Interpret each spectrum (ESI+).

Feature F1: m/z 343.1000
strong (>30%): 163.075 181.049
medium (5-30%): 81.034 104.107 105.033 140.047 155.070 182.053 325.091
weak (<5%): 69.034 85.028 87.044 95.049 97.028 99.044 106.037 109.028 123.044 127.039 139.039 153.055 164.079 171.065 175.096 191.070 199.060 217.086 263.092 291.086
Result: Tentatively COc1cc(C(=O)OCC2OC(O)C(O)C(O)C2O)cc(OC)c1O or a related isomer (C15H20O10, [M+H-H2O]+). Class: Tannins. Eluted at 1.4 min.
Peaks:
- 81.034 C5H5O+
- 85.028 C4H5O2+
- 87.044 C4H7O2+
- 97.028 C5H5O2+
- 105.033 C7H5O+
- 109.028 C6H5O2+
- 155.070 C8H11O3+
- 163.075 C10H11O2+
- 181.049 C9H9O4+
- 191.070 C11H11O3+
- 325.091 C15H17O8+ (H2O lost)
Ranked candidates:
- COc1cc(C(=O)OCC2OC(O)C(O)C(O)C2O)cc(OC)c1O as [M+H-H2O]+ 55%
- Benzoic acid + 1O, 2MeO, O-Hex, COc1cc(C(=O)OC2OC(CO)C(O)C(O)C2O)cc(OC)c1O as [M+H-H2O]+ 9%
- COc1cc2cc(OC)c1OC1OC(COC2=O)C(O)C(O)C1O as [M+H]+ 3%
- not listed 33%

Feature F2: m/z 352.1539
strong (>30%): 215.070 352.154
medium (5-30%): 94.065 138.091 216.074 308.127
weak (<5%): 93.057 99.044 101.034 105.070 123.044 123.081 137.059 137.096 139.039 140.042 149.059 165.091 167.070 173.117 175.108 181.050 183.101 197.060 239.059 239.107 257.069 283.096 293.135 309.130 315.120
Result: Tentative composition C21H22NO4+. Eluted at 1.4 min.
Peaks:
- 94.065 C6H8N+
- 123.044 C7H7O2+
- 138.091 C8H12NO+
- 139.039 C7H7O3+
- 167.070 C9H11O3+
- 215.070 C13H11O3+
- 283.096 C17H15O4+ (C4H7N lost)
- 308.127 C19H18NO3+ (C2H4O lost)
- 352.154 C21H22NO4+ (precursor)

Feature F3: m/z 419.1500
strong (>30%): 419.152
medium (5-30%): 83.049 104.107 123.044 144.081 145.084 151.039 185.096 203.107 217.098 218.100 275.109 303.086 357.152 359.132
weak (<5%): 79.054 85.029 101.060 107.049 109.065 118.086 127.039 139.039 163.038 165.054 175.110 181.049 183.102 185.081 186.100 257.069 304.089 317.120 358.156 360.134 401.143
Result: Neutral losses: C2H4O2 to 359.132. Candidate ion formulas, none certain: C20H21F2N4O4+ (100% of fragment height). Top candidate: [M+H]+ of C20H20F2N4O4. If C20H21F2N4O4+: fragment formulas: 401.143 C20H19F2N4O3+, 359.132 C18H17F2N4O2+, 357.152 C19H19F2N4O+, 303.086 C17H11N4O2+, 181.049 C9H9O4+, 165.054 C9H9O3+, 163.038 C9H7O3+, 127.039 C6H7O3+, 118.086 C5H12NO2+, 107.049 C7H7O+, 104.107 C5H14NO+, 101.060 C5H9O2+, 85.029 C4H5O2+, 83.049 C5H7O+. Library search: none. Eluted at 1.4 min.

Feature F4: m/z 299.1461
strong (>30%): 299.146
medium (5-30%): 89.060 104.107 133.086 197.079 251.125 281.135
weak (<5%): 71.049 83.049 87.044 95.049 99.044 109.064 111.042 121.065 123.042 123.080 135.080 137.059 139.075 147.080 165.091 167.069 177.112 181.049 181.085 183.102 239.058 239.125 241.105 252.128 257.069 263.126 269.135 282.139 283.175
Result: Likely formula C13H24O6 ([M+Na]+, ion C13H24NaO6+). Eluted at 1.4 min.
Peaks:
- 71.049 C4H7O+
- 83.049 C5H7O+
- 87.044 C4H7O2+
- 89.060 C4H9O2+
- 95.049 C6H7O+
- 99.044 C5H7O2+
- 109.064 C7H9O+
- 111.042 C4H8NaO2+
- 121.065 C8H9O+
- 123.042 C5H8NaO2+
- 133.086 C6H13O3+
- 135.080 C9H11O+
- 137.059 C8H9O2+
- 139.075 C8H11O2+
- 147.080 C10H11O+
- 165.091 C10H13O2+
- 167.069 C7H12NaO3+
- 177.112 C8H17O4+
- 181.085 C10H13O3+
- 183.102 C10H15O3+
- 197.079 C8H14NaO4+
- 239.125 C11H20NaO4+ (C2H4O2 lost)
- 241.105 C10H18NaO5+ (C3H6O lost)
- 251.125 C12H20NaO4+ (CH4O2 lost)
- 269.135 C12H22NaO5+ (CH2O lost)
- 281.135 C13H22NaO5+ (H2O lost)
- 299.146 C13H24NaO6+ (precursor)

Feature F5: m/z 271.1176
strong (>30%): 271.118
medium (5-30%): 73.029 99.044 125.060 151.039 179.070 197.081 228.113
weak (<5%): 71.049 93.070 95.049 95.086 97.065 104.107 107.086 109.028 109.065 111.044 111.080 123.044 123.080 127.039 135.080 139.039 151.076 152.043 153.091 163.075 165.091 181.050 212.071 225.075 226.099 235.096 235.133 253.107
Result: Tentative composition C13H19O6+. This scan alone may not settle the call. Eluted at 1.4 min.
Peaks:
- 71.049 C4H7O+
- 73.029 C3H5O2+
- 93.070 C7H9+
- 95.049 C6H7O+
- 95.086 C7H11+
- 97.065 C6H9O+
- 99.044 C5H7O2+
- 107.086 C8H11+
- 109.028 C6H5O2+
- 109.065 C7H9O+
- 111.044 C6H7O2+
- 111.080 C7H11O+
- 123.044 C7H7O2+
- 125.060 C7H9O2+
- 127.039 C6H7O3+
- 135.080 C9H11O+
- 139.039 C7H7O3+
- 151.039 C8H7O3+
- 151.076 C9H11O2+
- 153.091 C9H13O2+
- 163.075 C10H11O2+
- 165.091 C10H13O2+
- 179.070 C10H11O3+ (C3H8O3 lost)
- 181.050 C9H9O4+ (C4H10O2 lost)
- 197.081 C10H13O4+ (C3H6O2 lost)
- 225.075 C11H13O5+ (C2H6O lost)
- 235.096 C13H15O4+ (2 H2O lost)
- 253.107 C13H17O5+ (H2O lost)
- 271.118 C13H19O6+ (precursor)
Ranked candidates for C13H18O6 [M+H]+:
- COC(=O)C1=COC(C)C(C=O)C1CC1OCCO1 19%
- not listed 81%

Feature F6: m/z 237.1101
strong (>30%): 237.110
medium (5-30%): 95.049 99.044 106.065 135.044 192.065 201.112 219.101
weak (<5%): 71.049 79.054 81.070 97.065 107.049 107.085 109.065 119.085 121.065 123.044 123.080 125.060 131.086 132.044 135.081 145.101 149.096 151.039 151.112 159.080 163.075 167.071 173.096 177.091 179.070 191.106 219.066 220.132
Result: Tentative composition C11H18NaO4+. This scan alone may not settle the call. Eluted at 1.5 min.

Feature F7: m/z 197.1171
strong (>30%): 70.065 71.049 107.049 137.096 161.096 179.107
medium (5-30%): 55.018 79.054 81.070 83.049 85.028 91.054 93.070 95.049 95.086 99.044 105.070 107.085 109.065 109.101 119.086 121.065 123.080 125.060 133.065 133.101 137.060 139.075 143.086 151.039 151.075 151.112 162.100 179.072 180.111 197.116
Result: Neutral losses: H2O to 179.107, 2 H2O to 161.096, C2H4O2 to 137.096, CH2O2 + H2O to 133.101. Fragments with one fitting formula: 133.101 C10H13+, 119.086 C9H11+, 109.101 C8H13+, 107.085 C8H11+, 105.070 C8H9+, 95.086 C7H11+, 93.070 C7H9+, 91.054 C7H7+, 85.028 C4H5O2+, 81.070 C6H9+, 79.054 C6H7+, 55.018 C3H3O+. Formula: undetermined. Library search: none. Eluted at 1.5 min.

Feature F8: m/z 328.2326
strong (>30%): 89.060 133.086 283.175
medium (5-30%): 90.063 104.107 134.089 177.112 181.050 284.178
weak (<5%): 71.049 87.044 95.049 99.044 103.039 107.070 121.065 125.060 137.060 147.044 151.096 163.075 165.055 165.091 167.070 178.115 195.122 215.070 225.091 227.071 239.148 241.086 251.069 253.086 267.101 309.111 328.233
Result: [M+NH4]+ of C14H30O7; best candidate, uncertain: CCOCCOCCOCCOCCOCCOCCO. Eluted at 1.5 min.
Peaks:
- 89.060 C4H9O2+
- 133.086 C6H13O3+
- 177.112 C8H17O4+
- 195.122 C8H19O5+
- 283.175 C12H27O7+ (C2H7N lost)
- 328.233 C14H34NO7+ (precursor)
Ranked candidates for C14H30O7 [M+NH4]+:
- CCOCCOCCOCCOCCOCCOCCO 61%
- not listed 39%

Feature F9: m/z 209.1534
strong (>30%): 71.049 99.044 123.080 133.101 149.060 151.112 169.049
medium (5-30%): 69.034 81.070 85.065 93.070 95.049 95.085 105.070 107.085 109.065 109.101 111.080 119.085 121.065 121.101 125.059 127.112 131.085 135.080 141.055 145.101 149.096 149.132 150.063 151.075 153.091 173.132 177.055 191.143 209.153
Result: Likely formula C13H20O2 ([M+H]+, ion C13H21O2+). Eluted at 1.5 min.
Peaks:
- 69.034 C4H5O+
- 71.049 C4H7O+
- 81.070 C6H9+
- 85.065 C5H9O+
- 93.070 C7H9+
- 95.049 C6H7O+
- 95.085 C7H11+
- 99.044 C5H7O2+
- 105.070 C8H9+
- 107.085 C8H11+
- 109.065 C7H9O+
- 109.101 C8H13+
- 111.080 C7H11O+ (C6H10O lost)
- 119.085 C9H11+ (C4H10O2 lost)
- 121.065 C8H9O+ (C5H12O lost)
- 125.059 C7H9O2+ (C6H12 lost)
- 127.112 C8H15O+ (C5H6O lost)
- 131.085 C10H11+ (C3H10O2 lost)
- 133.101 C10H13+ (C3H8O2 lost)
- 135.080 C9H11O+ (C4H10O lost)
- 145.101 C11H13+ (C2H8O2 lost)
- 149.096 C10H13O+ (C3H8O lost)
- 149.132 C11H17+ (C2H4O2 lost)
- 151.075 C9H11O2+ (C4H10 lost)
- 151.112 C10H15O+ (C3H6O lost)
- 153.091 C9H13O2+ (C4H8 lost)
- 173.132 C13H17+ (2 H2O lost)
- 191.143 C13H19O+ (H2O lost)
- 209.153 C13H21O2+ (precursor)
Ranked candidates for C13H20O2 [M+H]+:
- CC(=O)C=CC12OC1(C)CCCC2(C)C 12%
- 3,5,5-trimethyl-4-(3-oxobutyl)cyclohex-2-en-1-one, CC(=O)CCC1C(C)=CC(=O)CC1(C)C 9%
- not listed 79%

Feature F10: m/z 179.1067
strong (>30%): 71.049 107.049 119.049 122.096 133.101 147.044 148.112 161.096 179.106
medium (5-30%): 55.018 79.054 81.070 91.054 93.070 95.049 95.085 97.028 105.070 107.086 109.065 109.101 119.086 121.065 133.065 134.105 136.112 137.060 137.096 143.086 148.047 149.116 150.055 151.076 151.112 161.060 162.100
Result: Ion formula C11H15O2+; adduct and structure open. Eluted at 1.5 min.
Peaks:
- 55.018 C3H3O+
- 71.049 C4H7O+
- 79.054 C6H7+
- 81.070 C6H9+ (C5H6O2 lost)
- 91.054 C7H7+ (C4H8O2 lost)
- 93.070 C7H9+ (C4H6O2 lost)
- 95.049 C6H7O+ (C5H8O lost)
- 95.085 C7H11+ (C4H4O2 lost)
- 97.028 C5H5O2+ (C6H10 lost)
- 105.070 C8H9+ (C3H6O2 lost)
- 107.049 C7H7O+ (C4H8O lost)
- 107.086 C8H11+ (C3H4O2 lost)
- 109.065 C7H9O+ (C4H6O lost)
- 109.101 C8H13+ (C3H2O2 lost)
- 119.049 C8H7O+ (C3H8O lost)
- 119.086 C9H11+ (C2H4O2 lost)
- 121.065 C8H9O+ (C3H6O lost)
- 133.065 C9H9O+ (C2H6O lost)
- 133.101 C10H13+ (CH2O2 lost)
- 137.060 C8H9O2+ (C3H6 lost)
- 137.096 C9H13O+ (C2H2O lost)
- 143.086 C11H11+ (2 H2O lost)
- 151.076 C9H11O2+ (C2H4 lost)
- 151.112 C10H15O+ (CO lost)
- 161.096 C11H13O+ (H2O lost)
- 179.106 C11H15O2+ (precursor)

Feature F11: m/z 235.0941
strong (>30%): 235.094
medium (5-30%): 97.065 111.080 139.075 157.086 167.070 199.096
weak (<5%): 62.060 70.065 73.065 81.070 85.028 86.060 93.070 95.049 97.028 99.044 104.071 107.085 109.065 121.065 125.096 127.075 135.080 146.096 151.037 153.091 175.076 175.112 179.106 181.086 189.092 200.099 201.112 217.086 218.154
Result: Fragments with one fitting formula: 107.085 C8H11+, 104.071 C4H10NO2+, 93.070 C7H9+, 86.060 C4H8NO+, 85.028 C4H5O2+, 81.070 C6H9+, 70.065 C4H8N+, 62.060 C2H8NO+. Formula: undetermined. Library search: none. Eluted at 1.5 min.

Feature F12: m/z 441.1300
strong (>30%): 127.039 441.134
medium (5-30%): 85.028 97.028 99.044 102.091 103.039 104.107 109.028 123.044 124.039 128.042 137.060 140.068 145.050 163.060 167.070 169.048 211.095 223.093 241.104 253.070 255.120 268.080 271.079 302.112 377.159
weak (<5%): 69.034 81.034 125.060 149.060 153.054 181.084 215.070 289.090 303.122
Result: Fragments with one fitting formula: 104.107 C5H14NO+, 103.039 C4H7O3+, 85.028 C4H5O2+. Formula: undetermined. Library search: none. Eluted at 1.5 min.

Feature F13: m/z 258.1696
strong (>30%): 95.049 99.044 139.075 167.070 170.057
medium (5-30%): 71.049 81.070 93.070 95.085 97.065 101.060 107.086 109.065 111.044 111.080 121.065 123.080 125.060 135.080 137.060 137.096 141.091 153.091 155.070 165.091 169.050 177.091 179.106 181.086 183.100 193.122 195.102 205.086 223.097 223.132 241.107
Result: Likely formula C13H20O4 ([M+NH4]+, ion C13H24NO4+). Eluted at 1.5 min.
Peaks:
- 71.049 C4H7O+
- 81.070 C6H9+
- 93.070 C7H9+
- 95.049 C6H7O+
- 95.085 C7H11+
- 97.065 C6H9O+
- 99.044 C5H7O2+
- 101.060 C5H9O2+
- 107.086 C8H11+
- 109.065 C7H9O+
- 111.044 C6H7O2+
- 111.080 C7H11O+
- 121.065 C8H9O+
- 125.060 C7H9O2+
- 135.080 C9H11O+
- 137.060 C8H9O2+
- 137.096 C9H13O+
- 139.075 C8H11O2+
- 141.091 C8H13O2+
- 153.091 C9H13O2+
- 155.070 C8H11O3+
- 165.091 C10H13O2+ (C3H11NO2 lost)
- 177.091 C11H13O2+ (C2H11NO2 lost)
- 179.106 C11H15O2+ (C2H9NO2 lost)
- 181.086 C10H13O3+ (C3H11NO lost)
- 193.122 C12H17O2+ (CH7NO2 lost)
- 195.102 C11H15O3+ (C2H9NO lost)
- 223.132 C13H19O3+ (H2O + NH3 lost)

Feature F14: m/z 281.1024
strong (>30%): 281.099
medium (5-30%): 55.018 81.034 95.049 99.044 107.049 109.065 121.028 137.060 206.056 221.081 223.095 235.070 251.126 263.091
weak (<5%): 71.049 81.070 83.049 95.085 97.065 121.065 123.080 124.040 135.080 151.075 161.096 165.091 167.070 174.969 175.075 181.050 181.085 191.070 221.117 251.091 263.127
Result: Tentative composition C14H17O6+. Eluted at 1.5 min.
Peaks:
- 55.018 C3H3O+
- 71.049 C4H7O+
- 81.034 C5H5O+
- 81.070 C6H9+
- 83.049 C5H7O+
- 95.049 C6H7O+
- 95.085 C7H11+
- 97.065 C6H9O+
- 99.044 C5H7O2+
- 107.049 C7H7O+
- 109.065 C7H9O+
- 121.028 C7H5O2+
- 121.065 C8H9O+
- 135.080 C9H11O+
- 137.060 C8H9O2+
- 151.075 C9H11O2+
- 161.096 C11H13O+
- 165.091 C10H13O2+
- 167.070 C9H11O3+
- 175.075 C11H11O2+
- 181.050 C9H9O4+
- 181.085 C10H13O3+
- 191.070 C11H11O3+ (C3H6O3 lost)
- 221.081 C12H13O4+ (C2H4O2 lost)
- 223.095 C12H15O4+ (C2H2O2 lost)
- 251.091 C13H15O5+ (CH2O lost)
- 263.091 C14H15O5+ (H2O lost)
- 281.099 C14H17O6+ (precursor)
Ranked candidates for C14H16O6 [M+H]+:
- COc1ccc(C2OCC3OC(=O)CC(O)C3O2)cc1 6%
- COc1cc(OC)c2c(c1)OC1OC(OC(C)=O)CC21 5%
- not listed 89%

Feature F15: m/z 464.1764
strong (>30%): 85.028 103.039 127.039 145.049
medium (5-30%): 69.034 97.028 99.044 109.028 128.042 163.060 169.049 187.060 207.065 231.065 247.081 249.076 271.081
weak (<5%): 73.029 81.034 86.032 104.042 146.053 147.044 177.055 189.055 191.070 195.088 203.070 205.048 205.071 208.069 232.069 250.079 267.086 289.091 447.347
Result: Tentatively COc1cc(OC2OC(COC(=O)CC(C)(O)CC(=O)O)C(O)C(O)C2O)ccc1O or a related isomer (C19H26O12, [M+NH4]+). Eluted at 1.5 min.
Peaks:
- 69.034 C4H5O+
- 81.034 C5H5O+
- 85.028 C4H5O2+
- 97.028 C5H5O2+
- 99.044 C5H7O2+
- 103.039 C4H7O3+
- 109.028 C6H5O2+
- 127.039 C6H7O3+
- 145.049 C6H9O4+
- 163.060 C6H11O5+
- 169.049 C8H9O4+
- 187.060 C8H11O5+
- 203.070 C12H11O3+
- 205.048 C11H9O4+
- 207.065 C11H11O4+
- 231.065 C13H11O4+
- 247.081 C10H15O7+
- 249.076 C13H13O5+
- 271.081 C12H15O7+
Ranked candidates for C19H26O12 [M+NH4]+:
- COc1cc(OC2OC(COC(=O)CC(C)(O)CC(=O)O)C(O)C(O)C2O)ccc1O 28%
- not listed 72%

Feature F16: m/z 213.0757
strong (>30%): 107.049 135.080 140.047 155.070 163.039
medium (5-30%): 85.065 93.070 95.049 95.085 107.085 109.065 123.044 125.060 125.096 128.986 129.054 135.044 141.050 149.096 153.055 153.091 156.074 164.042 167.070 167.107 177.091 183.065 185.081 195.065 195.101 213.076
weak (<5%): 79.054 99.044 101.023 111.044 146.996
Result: [M+H]+ of C10H12O5; best candidate, uncertain: Danielone, COc1cc(C(=O)CO)cc(OC)c1O. Eluted at 1.5 min.
Peaks:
- 79.054 C6H7+
- 85.065 C5H9O+
- 93.070 C7H9+
- 95.049 C6H7O+
- 95.085 C7H11+
- 99.044 C5H7O2+
- 101.023 C4H5O3+
- 107.049 C7H7O+
- 107.085 C8H11+
- 109.065 C7H9O+
- 111.044 C6H7O2+
- 123.044 C7H7O2+ (C3H6O3 lost)
- 125.060 C7H9O2+ (C3H4O3 lost)
- 129.054 C6H9O3+ (C4H4O2 lost)
- 135.044 C8H7O2+ (C2H6O3 lost)
- 135.080 C9H11O+ (CH2O4 lost)
- 153.055 C8H9O3+ (C2H4O2 lost)
- 155.070 C8H11O3+ (C2H2O2 lost)
- 163.039 C9H7O3+ (CH6O2 lost)
- 167.070 C9H11O3+ (CH2O2 lost)
- 183.065 C9H11O4+ (CH2O lost)
- 185.081 C9H13O4+ (CO lost)
- 195.065 C10H11O4+ (H2O lost)
- 213.076 C10H13O5+ (precursor)
Ranked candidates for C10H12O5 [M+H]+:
- Danielone, COc1cc(C(=O)CO)cc(OC)c1O 65%
- not listed 35%

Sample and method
Source: Homo sapiens
Instrument: Q Exactive
Method: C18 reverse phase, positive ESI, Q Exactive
Material: oral cavity swab
Extract: ethanol-water (9:1)
Time: day 8
